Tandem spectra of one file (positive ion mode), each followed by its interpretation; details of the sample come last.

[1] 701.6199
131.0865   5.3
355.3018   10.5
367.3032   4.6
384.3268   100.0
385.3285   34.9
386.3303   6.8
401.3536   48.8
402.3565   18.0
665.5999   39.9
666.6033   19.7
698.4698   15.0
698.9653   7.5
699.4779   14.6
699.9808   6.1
Best ion formula, uncertain: C44H81N2O4+. Retention 9.6 min.
Possible structures for C44H80N2O4 [M+H]+ (probability): CCCCCCC(O)CCCCCCCCCCC(=O)NCc1cccc(CNC(=O)CCCCCCCCCCC(O)CCCCCC)c1 (0.28); CCCCCCC(O)CCCCCCCCCCC(=O)NCc1ccc(CNC(=O)CCCCCCCCCCC(O)CCCCCC)cc1 (0.17); CCCCCCCC(O)CCCCCCCCCC(=O)NCc1cccc(CNC(=O)CCCCCCCCCC(O)CCCCCCC)c1 (0.03); something else (0.52)
Peaks: m/z 131.0865 C10H11+; m/z 355.3018 C25H39O+; m/z 384.3268 C26H42NO+; m/z 401.3536 C26H45N2O+; m/z 665.5999 C44H77N2O2+

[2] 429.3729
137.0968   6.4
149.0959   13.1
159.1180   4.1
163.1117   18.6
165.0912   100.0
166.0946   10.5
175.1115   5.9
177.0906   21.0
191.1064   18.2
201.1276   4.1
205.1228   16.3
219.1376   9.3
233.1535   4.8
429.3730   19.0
Ion C29H49O2+, likely [M+H]+ of C29H48O2; structure open. Class: Prenol lipids. Retention 10.6 min.
Possible structures for C29H48O2 [M+H]+ (probability): C=C(C)CCCC(C)CCCC(C)CCCC1(C)CCc2c(C)c(O)c(C)c(C)c2O1 (0.30); C=C(C)C(CCC(C)CCCC(C)C)CCC1(C)CCc2c(C)c(O)c(C)c(C)c2O1 (0.03); something else (0.67)
Peaks: m/z 137.0968 C9H13O+; m/z 149.0959 C10H13O+; m/z 159.1180 C12H15+; m/z 163.1117 C11H15O+; m/z 165.0912 C10H13O2+; m/z 175.1115 C12H15O+; m/z 201.1276 C14H17O+; m/z 205.1228 C13H17O2+; m/z 429.3730 C29H49O2+ precursor

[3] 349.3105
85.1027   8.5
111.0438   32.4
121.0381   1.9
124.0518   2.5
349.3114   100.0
Ion C23H41O2+, likely [M+H]+ of C23H40O2; structure open. Retention 9.6 min.
Possible structures for C23H40O2 [M+H]+ (probability): 5-Heptadecylresorcinol, CCCCCCCCCCCCCCCCCc1cc(O)cc(O)c1 (0.37); 4-heptadecoxyphenol, CCCCCCCCCCCCCCCCCOc1ccc(O)cc1 (0.09); 5-(15-methylhexadecyl)benzene-1,3-diol, CC(C)CCCCCCCCCCCCCCc1cc(O)cc(O)c1 (0.08); 4-heptadecylcatechol, CCCCCCCCCCCCCCCCCc1ccc(O)c(O)c1 (0.06); 3-Heptadecylcatechol, CCCCCCCCCCCCCCCCCc1cccc(O)c1O (0.05); something else (0.35)
Peaks: m/z 111.0438 C6H7O2+; m/z 349.3114 C23H41O2+ precursor

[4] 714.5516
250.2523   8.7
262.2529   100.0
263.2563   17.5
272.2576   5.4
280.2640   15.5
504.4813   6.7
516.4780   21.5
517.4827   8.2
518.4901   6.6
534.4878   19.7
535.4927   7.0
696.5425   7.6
Composition C40H76NO9+; not identified further. Retention 10.0 min.

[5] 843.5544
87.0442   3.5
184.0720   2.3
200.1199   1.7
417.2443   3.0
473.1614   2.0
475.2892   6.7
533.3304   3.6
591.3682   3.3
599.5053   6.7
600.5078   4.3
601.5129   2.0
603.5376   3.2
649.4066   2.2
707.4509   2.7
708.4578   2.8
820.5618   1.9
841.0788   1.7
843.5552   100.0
Low-mass fragments fit 87.0442 C4H7O2+. Retention 10.8 min.

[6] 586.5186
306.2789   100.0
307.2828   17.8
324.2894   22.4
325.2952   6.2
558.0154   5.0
Composition C38H68NO3+; not identified further. Retention 11.4 min.

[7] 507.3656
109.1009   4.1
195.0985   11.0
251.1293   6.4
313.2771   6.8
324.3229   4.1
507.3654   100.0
Best ion formula, uncertain: C28H52NaO6+. Retention 9.6 min.

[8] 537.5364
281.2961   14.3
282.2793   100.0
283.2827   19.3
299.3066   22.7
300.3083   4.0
Tentatively N-[2-(hexadecanoylamino)ethyl]hexadecanamide, CCCCCCCCCCCCCCCC(=O)NCCNC(=O)CCCCCCCCCCCCCCC or a related isomer (C34H68N2O2, [M+H]+). Retention 12.0 min.
Possible structures for C34H68N2O2 [M+H]+ (probability): N-[2-(hexadecanoylamino)ethyl]hexadecanamide, CCCCCCCCCCCCCCCC(=O)NCCNC(=O)CCCCCCCCCCCCCCC (0.68); something else (0.32)
Peaks: m/z 281.2961 C18H37N2+; m/z 282.2793 C18H36NO+; m/z 299.3066 C18H39N2O+

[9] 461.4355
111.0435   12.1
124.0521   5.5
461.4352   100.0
Best ion formula, uncertain: C31H57O2+. A better scan would help confirm this. Retention 11.7 min.

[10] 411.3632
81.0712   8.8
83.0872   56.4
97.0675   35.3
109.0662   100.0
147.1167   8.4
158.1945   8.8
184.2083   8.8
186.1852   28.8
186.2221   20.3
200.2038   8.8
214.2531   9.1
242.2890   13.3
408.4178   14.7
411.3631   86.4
Best ion formula, uncertain: C29H47O+. A better scan would help confirm this. Retention 11.1 min.

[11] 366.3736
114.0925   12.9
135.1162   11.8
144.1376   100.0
Composition C24H48NO+; not identified further. A better scan would help confirm this. Retention 10.4 min.

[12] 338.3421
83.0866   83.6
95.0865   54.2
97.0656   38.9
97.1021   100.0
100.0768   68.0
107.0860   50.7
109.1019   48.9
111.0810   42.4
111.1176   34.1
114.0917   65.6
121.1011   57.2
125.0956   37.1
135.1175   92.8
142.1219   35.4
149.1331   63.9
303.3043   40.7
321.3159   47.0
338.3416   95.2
Ion C22H44NO+, likely [M+H]+ of C22H43NO; structure open. Class: Fatty Acyls. Retention 9.8 min.
Peaks: m/z 83.0866 C6H11+; m/z 95.0865 C7H11+; m/z 97.0656 C6H9O+; m/z 97.1021 C7H13+; m/z 100.0768 C5H10NO+; m/z 107.0860 C8H11+; m/z 109.1019 C8H13+; m/z 111.0810 C7H11O+; m/z 111.1176 C8H15+; m/z 114.0917 C6H12NO+; m/z 121.1011 C9H13+; m/z 125.0956 C8H13O+; m/z 135.1175 C10H15+; m/z 149.1331 C11H17+; m/z 321.3159 C22H41O+; m/z 338.3416 C22H44NO+ precursor

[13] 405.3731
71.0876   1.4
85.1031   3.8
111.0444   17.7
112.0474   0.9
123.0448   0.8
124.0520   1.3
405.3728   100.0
[M+H]+ of C27H48O2; probably 5-henicosylbenzene-1,3-diol, CCCCCCCCCCCCCCCCCCCCCc1cc(O)cc(O)c1 or a near isomer. Class: Phenols. Retention 10.6 min.
Possible structures for C27H48O2 [M+H]+ (probability): 5-henicosylbenzene-1,3-diol, CCCCCCCCCCCCCCCCCCCCCc1cc(O)cc(O)c1 (0.71); something else (0.29)
Peaks: m/z 111.0444 C6H7O2+; m/z 123.0448 C7H7O2+; m/z 405.3728 C27H49O2+ precursor

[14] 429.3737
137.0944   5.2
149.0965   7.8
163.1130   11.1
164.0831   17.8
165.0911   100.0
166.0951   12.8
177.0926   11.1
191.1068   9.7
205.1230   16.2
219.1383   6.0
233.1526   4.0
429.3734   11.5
Ion C29H49O2+, likely [M+H]+ of C29H48O2; structure open. Class: Prenol lipids. Retention 11.2 min.
Possible structures for C29H48O2 [M+H]+ (probability): C=C(C)CCCC(C)CCCC(C)CCCC1(C)CCc2c(C)c(O)c(C)c(C)c2O1 (0.30); C=C(C)C(CCC(C)CCCC(C)C)CCC1(C)CCc2c(C)c(O)c(C)c(C)c2O1 (0.03); something else (0.67)
Peaks: m/z 149.0965 C10H13O+; m/z 163.1130 C11H15O+; m/z 164.0831 C10H12O2+•; m/z 165.0911 C10H13O2+; m/z 177.0926 C11H13O2+; m/z 191.1068 C12H15O2+; m/z 205.1230 C13H17O2+; m/z 219.1383 C14H19O2+; m/z 429.3734 C29H49O2+ precursor

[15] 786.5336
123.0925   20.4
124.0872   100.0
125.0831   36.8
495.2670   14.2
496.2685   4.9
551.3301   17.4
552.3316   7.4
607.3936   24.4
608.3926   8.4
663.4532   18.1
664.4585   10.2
Low-mass fragments fit 124.0872 C6H10N3+, 123.0925 C7H11N2+. Retention 11.8 min.

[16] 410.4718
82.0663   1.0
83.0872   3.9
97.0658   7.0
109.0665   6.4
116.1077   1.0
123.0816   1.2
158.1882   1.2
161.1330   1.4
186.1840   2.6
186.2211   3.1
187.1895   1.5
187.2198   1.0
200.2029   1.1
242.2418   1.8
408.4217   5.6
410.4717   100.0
Best ion formula, uncertain: C28H60N+. A better scan would help confirm this. Retention 11.1 min.

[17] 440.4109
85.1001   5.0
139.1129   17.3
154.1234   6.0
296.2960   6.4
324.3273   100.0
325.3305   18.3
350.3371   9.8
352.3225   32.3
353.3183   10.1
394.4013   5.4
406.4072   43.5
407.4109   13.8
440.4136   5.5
Ion C27H54NO3+, likely [M+H]+ of C27H53NO3; structure open. Retention 10.0 min.
Peaks: m/z 139.1129 C9H15O+; m/z 154.1234 C9H16NO+; m/z 296.2960 C19H38NO+; m/z 324.3273 C21H42NO+; m/z 352.3225 C22H42NO2+; m/z 440.4136 C27H54NO3+ precursor

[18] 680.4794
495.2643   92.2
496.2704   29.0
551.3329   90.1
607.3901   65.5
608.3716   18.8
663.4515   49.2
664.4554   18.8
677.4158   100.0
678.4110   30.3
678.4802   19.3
Best ion formula, uncertain: C42H67NO4P+. A better scan would help confirm this. Retention 11.9 min.

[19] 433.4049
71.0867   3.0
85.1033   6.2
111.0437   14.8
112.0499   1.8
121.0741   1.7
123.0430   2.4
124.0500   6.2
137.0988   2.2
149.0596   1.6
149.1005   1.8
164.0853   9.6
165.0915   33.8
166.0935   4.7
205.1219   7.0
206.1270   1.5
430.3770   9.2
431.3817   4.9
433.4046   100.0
Tentatively 5-Tricosyl-1,3-benzenediol, CCCCCCCCCCCCCCCCCCCCCCCc1cc(O)cc(O)c1 or a related isomer (C29H52O2, [M+H]+). Class: Phenols. A better scan would help confirm this. Retention 11.1 min.
Possible structures for C29H52O2 [M+H]+ (probability): 5-Tricosyl-1,3-benzenediol, CCCCCCCCCCCCCCCCCCCCCCCc1cc(O)cc(O)c1 (0.58); 4-tricosylbenzene-1,3-diol, CCCCCCCCCCCCCCCCCCCCCCCc1ccc(O)cc1O (0.07); something else (0.35)
Peaks: m/z 71.0867 C5H11+; m/z 111.0437 C6H7O2+; m/z 165.0915 C10H13O2+; m/z 433.4046 C29H53O2+ precursor

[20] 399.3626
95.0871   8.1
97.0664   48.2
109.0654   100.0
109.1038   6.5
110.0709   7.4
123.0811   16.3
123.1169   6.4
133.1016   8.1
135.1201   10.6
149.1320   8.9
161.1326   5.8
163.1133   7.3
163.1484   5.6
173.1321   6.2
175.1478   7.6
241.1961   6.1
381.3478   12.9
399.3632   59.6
Tentatively campest-4-en-3-one, CC(C)C(C)CCC(C)C1CCC2C3CCC4=CC(=O)CCC4(C)C3CCC12C (C28H46O, [M+H]+). Class: Steroids and steroid derivatives. A better scan would help confirm this. Retention 11.1 min.
Possible structures for C28H46O [M+H]+ (probability): campest-4-en-3-one, CC(C)C(C)CCC(C)C1CCC2C3CCC4=CC(=O)CCC4(C)C3CCC12C (0.64); CCC(C)CCCC(C)C1CCC2C3CCC4=CC(=O)CCC4(C)C3CCC12C (0.03); something else (0.33)
Peaks: m/z 109.0654 C7H9O+; m/z 123.0811 C8H11O+; m/z 123.1169 C9H15+; m/z 133.1016 C10H13+; m/z 161.1326 C12H17+; m/z 163.1133 C11H15O+; m/z 163.1484 C12H19+; m/z 241.1961 C18H25+; m/z 399.3632 C28H47O+ precursor

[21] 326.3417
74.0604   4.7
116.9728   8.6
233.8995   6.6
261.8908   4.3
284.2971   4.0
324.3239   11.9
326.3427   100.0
Composition C21H44NO+; not identified further. A better scan would help confirm this. Retention 9.8 min.

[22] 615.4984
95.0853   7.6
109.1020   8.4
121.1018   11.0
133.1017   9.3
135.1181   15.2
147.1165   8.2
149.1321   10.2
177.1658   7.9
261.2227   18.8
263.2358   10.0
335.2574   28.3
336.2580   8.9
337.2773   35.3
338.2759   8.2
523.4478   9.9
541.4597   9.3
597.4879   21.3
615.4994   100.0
Composition C39H67O5+; not identified further. A better scan would help confirm this. Retention 10.5 min.

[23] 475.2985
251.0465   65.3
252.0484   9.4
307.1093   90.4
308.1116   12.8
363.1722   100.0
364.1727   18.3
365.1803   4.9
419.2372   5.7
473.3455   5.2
Ion C28H44O4P+, likely [M+H]+ of C28H43O4P; structure open. Retention 10.5 min.

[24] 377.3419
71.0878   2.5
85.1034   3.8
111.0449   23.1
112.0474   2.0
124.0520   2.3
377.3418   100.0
[M+H]+ of C25H44O2; probably 5-Nonadecylresorcinol, CCCCCCCCCCCCCCCCCCCc1cc(O)cc(O)c1 or a near isomer. Class: Phenols. Retention 10.1 min.
Possible structures for C25H44O2 [M+H]+ (probability): 5-Nonadecylresorcinol, CCCCCCCCCCCCCCCCCCCc1cc(O)cc(O)c1 (0.75); something else (0.25)
Peaks: m/z 111.0449 C6H7O2+; m/z 124.0520 C7H8O2+•; m/z 377.3418 C25H45O2+ precursor

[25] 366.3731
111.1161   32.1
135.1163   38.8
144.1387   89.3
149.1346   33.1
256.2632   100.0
Composition C24H48NO+; not identified further. A better scan would help confirm this. Retention 10.3 min.

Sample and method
Source given for the study: food metagenome
MS platform: maXis
Preparation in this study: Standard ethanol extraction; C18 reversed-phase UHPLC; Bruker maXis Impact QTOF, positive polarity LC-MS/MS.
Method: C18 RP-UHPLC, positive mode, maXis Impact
Extract: ethanol
Material: white wheat berry
Title: GFOP - Food - Plate11 grain nut
